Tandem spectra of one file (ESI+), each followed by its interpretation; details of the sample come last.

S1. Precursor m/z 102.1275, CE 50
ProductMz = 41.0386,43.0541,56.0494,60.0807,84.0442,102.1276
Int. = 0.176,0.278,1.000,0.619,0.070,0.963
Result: Composition C6H16N+; not identified further. Class: Organonitrogen compounds. Confidence 1.00. RT = 1.0 min.
Peak assignments: 41.0386: C3H5+ (C3H11N lost); 43.0541: C3H7+ (C3H9N lost); 60.0807: C3H10N+ (C3H6 lost); 102.1276: C6H16N+ (precursor)

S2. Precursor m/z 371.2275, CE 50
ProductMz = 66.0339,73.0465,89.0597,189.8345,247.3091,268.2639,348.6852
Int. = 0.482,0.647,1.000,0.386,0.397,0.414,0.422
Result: Best ion formula, uncertain: C16H35O9+. This ion alone may not settle the call. Some main peaks are unassigned, so the spectrum may be mixed. The spectrum may be mixed. RT = 1.0 min

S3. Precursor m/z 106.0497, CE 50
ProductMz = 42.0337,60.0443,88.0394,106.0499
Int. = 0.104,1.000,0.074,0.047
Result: [M+H]+ of C3H7NO3; a weak lead is SERINE, NC(CO)C(=O)O or something close to it. Class: Carboxylic acids and derivatives. Confidence 0.53. RT = 1.0 min.
Peak assignments: 42.0337: C2H4N+ (CH2O2 + H2O lost); 60.0443: C2H6NO+ (CH2O2 lost); 88.0394: C3H6NO2+ (H2O lost); 106.0499: C3H8NO3+ (precursor)
Possible structures for C3H7NO3 [M+H]+ (probability): SERINE, NC(CO)C(=O)O 0.42; none of these 0.58

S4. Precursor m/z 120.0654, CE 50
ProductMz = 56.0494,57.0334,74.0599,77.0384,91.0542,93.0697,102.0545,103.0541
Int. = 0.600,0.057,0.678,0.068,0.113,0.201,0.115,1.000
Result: Composition C4H10NO3+; not identified further. Class: Carboxylic acids and derivatives. Confidence 1.00. RT = 1.0 min.
Peak assignments: 56.0494: C3H6N+ (CH2O2 + H2O lost); 57.0334: C3H5O+ (CH5NO2 lost); 74.0599: C3H8NO+ (CH2O2 lost); 102.0545: C4H8NO2+ (H2O lost)

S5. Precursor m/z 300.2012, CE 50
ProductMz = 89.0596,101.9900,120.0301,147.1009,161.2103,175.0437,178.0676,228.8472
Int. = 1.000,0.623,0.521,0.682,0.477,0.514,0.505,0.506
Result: Composition C12H30NO7+; not identified further. This ion alone may not settle the call. Some main peaks are unassigned, so the spectrum may be mixed. RT = 0.9 min

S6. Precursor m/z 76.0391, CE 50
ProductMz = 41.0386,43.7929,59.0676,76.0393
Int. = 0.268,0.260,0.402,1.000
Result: Best ion formula, uncertain: C2H6NO2+. A better scan would help confirm this. RT = 0.9 min

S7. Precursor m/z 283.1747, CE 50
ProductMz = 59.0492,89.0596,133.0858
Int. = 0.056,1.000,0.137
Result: [M+H]+ of C12H26O7, probably Hexaethylene glycol, OCCOCCOCCOCCOCCOCCO. Class: Organooxygen compounds. Confidence 0.81. RT = 0.9 min.
Peak assignments: 59.0492: C3H7O+; 89.0596: C4H9O2+ from *CCOCCO; 133.0858: C6H13O3+ from *CCOCCOCCO
Possible structures for C12H26O7 [M+H]+ (probability): Hexaethylene glycol, OCCOCCOCCOCCOCCOCCO 0.81; none of these 0.19

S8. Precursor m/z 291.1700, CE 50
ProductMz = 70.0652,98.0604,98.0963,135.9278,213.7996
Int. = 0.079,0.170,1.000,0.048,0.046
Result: [M+H]+ of C16H22N2O3; a weak lead is ethyl piperidinoacetylaminobenzoate, CCOC(=O)c1ccc(NC(=O)CN2CCCCC2)cc1 or something close to it. Class: Benzene and substituted derivatives. Confidence 0.52. RT = 0.9 min.
Peak assignments: 70.0652: C4H8N+; 98.0604: C5H8NO+; 98.0963: C6H12N+
Possible structures for C16H22N2O3 [M+H]+ (probability): ethyl piperidinoacetylaminobenzoate, CCOC(=O)c1ccc(NC(=O)CN2CCCCC2)cc1 0.38; CN1CCCCC1C(=O)NC(Cc1ccccc1)C(=O)O 0.05; none of these 0.57

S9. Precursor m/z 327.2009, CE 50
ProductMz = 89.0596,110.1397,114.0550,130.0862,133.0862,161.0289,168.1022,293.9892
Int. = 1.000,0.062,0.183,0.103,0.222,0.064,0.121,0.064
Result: [M+H]+ of C14H30O8; best candidate, uncertain: heptaethylene glycol, OCCOCCOCCOCCOCCOCCOCCO. Class: Organooxygen compounds. Confidence 0.64. RT = 0.9 min.
Peak assignments: 89.0596: C4H9O2+; 133.0862: C6H13O3+
Possible structures for C14H30O8 [M+H]+ (probability): heptaethylene glycol, OCCOCCOCCOCCOCCOCCOCCO 0.64; none of these 0.36

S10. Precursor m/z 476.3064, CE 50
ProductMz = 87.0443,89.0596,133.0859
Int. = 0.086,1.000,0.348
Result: [M+NH4]+ of C20H42O11; best candidate, uncertain: decaethylene glycol, OCCOCCOCCOCCOCCOCCOCCOCCOCCOCCO. Class: Organooxygen compounds. Confidence 0.65. RT = 0.9 min.
Peak assignments: 87.0443: C4H7O2+; 89.0596: C4H9O2+; 133.0859: C6H13O3+
Possible structures for C20H42O11 [M+NH4]+ (probability): decaethylene glycol, OCCOCCOCCOCCOCCOCCOCCOCCOCCOCCO 0.65; none of these 0.35

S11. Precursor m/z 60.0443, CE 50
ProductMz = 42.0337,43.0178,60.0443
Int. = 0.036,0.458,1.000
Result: Composition C2H6NO+; not identified further. Class: Carboximidic acids and derivatives. Confidence 1.00. RT = 0.9 min.
Peak assignments: 42.0337: C2H4N+ (H2O lost); 43.0178: C2H3O+ (NH3 lost); 60.0443: C2H6NO+ (precursor)

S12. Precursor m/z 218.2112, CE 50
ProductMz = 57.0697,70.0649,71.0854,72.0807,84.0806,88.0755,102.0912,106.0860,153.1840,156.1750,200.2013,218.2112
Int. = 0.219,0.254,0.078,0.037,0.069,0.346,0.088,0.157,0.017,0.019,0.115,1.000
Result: [M+H]+ of C12H27NO2; best candidate, uncertain: 2-[2-hydroxyethyl(octyl)amino]ethanol, CCCCCCCCN(CCO)CCO. Class: Organonitrogen compounds. Confidence 0.59. RT = 0.9 min.
Peak assignments: 57.0697: C4H9+; 70.0649: C4H8N+; 71.0854: C5H11+; 72.0807: C4H10N+; 84.0806: C5H10N+; 88.0755: C4H10NO+; 102.0912: C5H12NO+; 106.0860: C4H12NO2+; 156.1750: C10H22N+ (C2H6O2 lost); 200.2013: C12H26NO+ (H2O lost); 218.2112: C12H28NO2+ (precursor)
Possible structures (probability): 2-[2-hydroxyethyl(octyl)amino]ethanol, CCCCCCCCN(CCO)CCO as [M+H]+ 0.59; Dodecanoic acid, CCCCCCCCCCCC(=O)O as [M+NH4]+ 0.07; none of these 0.34

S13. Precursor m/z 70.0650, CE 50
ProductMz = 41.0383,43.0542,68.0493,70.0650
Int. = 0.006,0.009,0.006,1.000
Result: Composition C4H8N+; not identified further. Confidence 0.99. RT = 1.0 min.
Peak assignments: 41.0383: C3H5+ (CH3N lost); 43.0542: C3H7+ (HCN lost); 70.0650: C4H8N+ (precursor)

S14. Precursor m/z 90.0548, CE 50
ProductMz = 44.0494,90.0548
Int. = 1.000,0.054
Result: [M+H]+ of C3H7NO2; best candidate, uncertain: Alanine, CC(N)C(=O)O. Class: Carboxylic acids and derivatives. Confidence 0.51. RT = 1.0 min.
Peak assignments: 44.0494: C2H6N+ (CH2O2 lost); 90.0548: C3H8NO2+ (precursor)
Possible structures for C3H7NO2 [M+H]+ (probability): Alanine, CC(N)C(=O)O 0.51; Sarcosine, CNCC(=O)O 0.13; none of these 0.36

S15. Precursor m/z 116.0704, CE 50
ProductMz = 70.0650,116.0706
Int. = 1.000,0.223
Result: [M+H]+ of C5H9NO2; a weak lead is Proline, O=C(O)C1CCCN1 or something close to it. Class: Carboxylic acids and derivatives. Confidence 0.66. RT = 0.9 min.
Peak assignments: 70.0650: C4H8N+ (CH2O2 lost); 116.0706: C5H10NO2+ (precursor)
Possible structures for C5H9NO2 [M+H]+ (probability): Proline, O=C(O)C1CCCN1 0.45; none of these 0.55

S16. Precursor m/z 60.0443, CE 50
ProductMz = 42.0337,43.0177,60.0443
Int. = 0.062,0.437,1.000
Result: Composition C2H6NO+; not identified further. Class: Carboximidic acids and derivatives. Possibly formed in the source. Confidence 1.00. RT = 1.0 min.
Peak assignments: 42.0337: C2H4N+ (H2O lost); 43.0177: C2H3O+ (NH3 lost); 60.0443: C2H6NO+ (precursor)

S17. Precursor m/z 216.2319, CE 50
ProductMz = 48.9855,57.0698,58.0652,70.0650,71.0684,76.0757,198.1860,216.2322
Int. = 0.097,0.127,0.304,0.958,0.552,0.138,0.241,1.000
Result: Best ion formula, uncertain: C13H30NO+. Confidence 0.77. RT = 0.9 min.
Peak assignments: 57.0698: C4H9+; 58.0652: C3H8N+; 70.0650: C4H8N+; 76.0757: C3H10NO+; 216.2322: C13H30NO+ (precursor)
Possible structures for C13H29NO [M+H]+ (probability): 1-ethoxy-8,8-dimethylnonan-4-amine, CCOCCCC(N)CCCC(C)(C)C 0.12; 3-(dipentylamino)propan-1-ol, CCCCCN(CCCO)CCCCC 0.07; none of these 0.81

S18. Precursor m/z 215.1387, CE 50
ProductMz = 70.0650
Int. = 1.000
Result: Likely H-Pro-Val-OH, CC(C)C(NC(=O)C1CCCN1)C(=O)O or a close isomer (C10H18N2O3, [M+H]+). Class: Carboxylic acids and derivatives. Confidence 0.78. RT = 1.0 min.
Peak assignments: 70.0650: C4H8N+
Possible structures for C10H18N2O3 [M+H]+ (probability): H-Pro-Val-OH, CC(C)C(NC(=O)C1CCCN1)C(=O)O 0.78; none of these 0.22

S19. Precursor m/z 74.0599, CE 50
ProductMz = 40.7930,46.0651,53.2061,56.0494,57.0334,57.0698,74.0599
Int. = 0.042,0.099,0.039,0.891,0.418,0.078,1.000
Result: Likely formula C3H7NO ([M+H]+, ion C3H8NO+). Confidence 0.89. RT = 0.9 min.
Peak assignments: 46.0651: C2H8N+ (CO lost); 56.0494: C3H6N+ (H2O lost); 57.0334: C3H5O+ (NH3 lost); 74.0599: C3H8NO+ (precursor)
Possible structures for C3H7NO [M+H]+ (probability): Aminoacetone, CC(=O)CN 0.39; Propanamide, CCC(N)=O 0.09; 2-aminoprop-2-en-1-ol, C=C(N)CO 0.03; none of these 0.49

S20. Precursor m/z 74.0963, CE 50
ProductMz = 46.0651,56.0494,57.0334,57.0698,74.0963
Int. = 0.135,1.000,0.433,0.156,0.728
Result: Likely formula C4H11N ([M+H]+, ion C4H12N+). The spectrum may be mixed. RT = 1.0 min

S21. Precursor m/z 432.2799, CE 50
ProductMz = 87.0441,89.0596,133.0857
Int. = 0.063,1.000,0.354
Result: [M+NH4]+ of C18H38O10, probably Nonaethylene glycol, OCCOCCOCCOCCOCCOCCOCCOCCOCCO. Class: Organooxygen compounds. Confidence 0.86. RT = 0.9 min.
Peak assignments: 87.0441: C4H7O2+; 89.0596: C4H9O2+ from *CCOCCO; 133.0857: C6H13O3+ from *CCOCCOCCO
Possible structures for C18H38O10 [M+NH4]+ (probability): Nonaethylene glycol, OCCOCCOCCOCCOCCOCCOCCOCCOCCO 0.86; none of these 0.14

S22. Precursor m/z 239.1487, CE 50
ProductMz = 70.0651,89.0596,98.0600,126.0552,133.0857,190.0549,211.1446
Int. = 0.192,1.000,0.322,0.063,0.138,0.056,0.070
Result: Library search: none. Formula: undetermined. Low-mass fragments fit 133.0857 C6H13O3+, 126.0552 C6H8NO2+, 98.0600 C5H8NO+, 89.0596 C4H9O2+, 70.0651 C4H8N+. Often a marker: 89.0596 (polyethylene glycol unit), 70.0651 (proline immonium); isomers are possible. RT = 0.9 min

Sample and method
Instrument: Thermo Orbitrap Exploris 240
Run details: run type: blank; material: Bacterial cells
Title: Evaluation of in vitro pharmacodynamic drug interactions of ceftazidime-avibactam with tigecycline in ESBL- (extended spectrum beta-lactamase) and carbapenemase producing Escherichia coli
